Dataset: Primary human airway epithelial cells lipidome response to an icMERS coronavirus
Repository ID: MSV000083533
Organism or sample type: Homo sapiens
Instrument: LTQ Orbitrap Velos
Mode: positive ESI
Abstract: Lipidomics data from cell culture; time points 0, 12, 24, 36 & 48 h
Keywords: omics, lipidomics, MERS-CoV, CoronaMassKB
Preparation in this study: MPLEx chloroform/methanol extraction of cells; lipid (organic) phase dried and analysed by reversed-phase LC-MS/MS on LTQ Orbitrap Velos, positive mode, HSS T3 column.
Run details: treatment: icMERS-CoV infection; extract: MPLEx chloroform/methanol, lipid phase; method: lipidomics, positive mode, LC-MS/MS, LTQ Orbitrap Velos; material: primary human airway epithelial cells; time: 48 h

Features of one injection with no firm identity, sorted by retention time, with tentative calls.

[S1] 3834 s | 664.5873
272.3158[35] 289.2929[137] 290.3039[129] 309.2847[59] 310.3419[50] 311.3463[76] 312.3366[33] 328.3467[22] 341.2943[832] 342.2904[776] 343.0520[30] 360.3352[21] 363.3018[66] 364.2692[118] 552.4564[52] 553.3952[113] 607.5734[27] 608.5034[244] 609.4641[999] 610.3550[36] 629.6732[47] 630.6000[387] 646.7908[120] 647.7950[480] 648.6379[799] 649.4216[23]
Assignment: Ion formula probably C41H78NO5+.

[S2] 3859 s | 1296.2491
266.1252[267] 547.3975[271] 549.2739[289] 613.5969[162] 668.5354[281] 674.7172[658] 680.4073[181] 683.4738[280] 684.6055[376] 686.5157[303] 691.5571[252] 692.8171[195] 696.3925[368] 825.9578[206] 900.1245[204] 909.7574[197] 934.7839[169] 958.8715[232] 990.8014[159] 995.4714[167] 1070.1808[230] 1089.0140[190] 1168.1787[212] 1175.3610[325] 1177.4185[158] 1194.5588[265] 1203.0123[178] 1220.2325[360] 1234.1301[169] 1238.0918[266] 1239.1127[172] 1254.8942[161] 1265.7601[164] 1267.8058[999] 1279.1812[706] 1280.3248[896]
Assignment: Ion formula probably C84H163N2O6+. This ion alone may not settle the call. Much of the strong signal is not assigned to this ion.

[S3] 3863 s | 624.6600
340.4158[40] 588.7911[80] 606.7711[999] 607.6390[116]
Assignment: Reads as inorganic or metal-containing ion. Estimated probability 0.65.

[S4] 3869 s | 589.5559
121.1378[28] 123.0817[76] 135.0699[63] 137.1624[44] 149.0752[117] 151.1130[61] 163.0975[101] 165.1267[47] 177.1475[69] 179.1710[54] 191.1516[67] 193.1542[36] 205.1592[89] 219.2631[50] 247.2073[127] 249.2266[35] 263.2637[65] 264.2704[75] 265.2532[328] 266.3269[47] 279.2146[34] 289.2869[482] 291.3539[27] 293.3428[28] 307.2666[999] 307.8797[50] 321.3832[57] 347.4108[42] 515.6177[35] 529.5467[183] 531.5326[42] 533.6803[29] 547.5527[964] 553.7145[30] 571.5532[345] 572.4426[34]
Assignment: Peaks explained: 265.2532 C18H33O+, 247.2073 C17H27O+, 205.1592 C14H21O+. Ion formula probably C39H73O3+.

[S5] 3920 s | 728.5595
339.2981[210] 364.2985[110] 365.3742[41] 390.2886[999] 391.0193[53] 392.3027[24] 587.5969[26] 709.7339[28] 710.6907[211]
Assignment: A weak lead: PE 36:1, C41H80NO8P, [M+H-H2O]+. Estimated probability 0.62.

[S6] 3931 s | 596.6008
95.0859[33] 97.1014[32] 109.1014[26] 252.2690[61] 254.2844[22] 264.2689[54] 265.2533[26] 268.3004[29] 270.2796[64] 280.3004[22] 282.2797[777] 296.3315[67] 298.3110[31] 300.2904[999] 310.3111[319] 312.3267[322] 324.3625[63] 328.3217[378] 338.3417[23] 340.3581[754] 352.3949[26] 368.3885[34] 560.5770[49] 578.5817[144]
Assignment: Tentative formulas, best first: C38H78NO3+ 0.57. The first would be C38H77NO3 as [M+H]+. If C38H78NO3+: main product ions: 340.3581 C22H46NO+, 328.3217 C20H42NO2+, 300.2904 C18H38NO2+, 282.2797 C18H36NO+. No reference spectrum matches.

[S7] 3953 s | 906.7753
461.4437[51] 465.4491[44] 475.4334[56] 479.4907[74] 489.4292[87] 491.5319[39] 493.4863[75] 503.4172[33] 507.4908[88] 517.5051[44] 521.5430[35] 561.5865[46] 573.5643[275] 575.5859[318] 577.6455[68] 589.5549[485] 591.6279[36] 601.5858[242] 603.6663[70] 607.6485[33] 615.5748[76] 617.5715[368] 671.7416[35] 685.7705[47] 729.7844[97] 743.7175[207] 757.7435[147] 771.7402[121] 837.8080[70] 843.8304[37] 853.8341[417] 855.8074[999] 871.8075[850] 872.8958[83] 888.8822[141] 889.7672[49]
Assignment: Ion formula probably C55H104NO8+. A better scan would help confirm this. Much of the strong signal is not assigned to this ion.

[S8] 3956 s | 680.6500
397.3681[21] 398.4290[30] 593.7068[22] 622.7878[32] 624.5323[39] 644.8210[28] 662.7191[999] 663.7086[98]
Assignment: Reads as inorganic or metal-containing ion. Estimated probability 0.65.
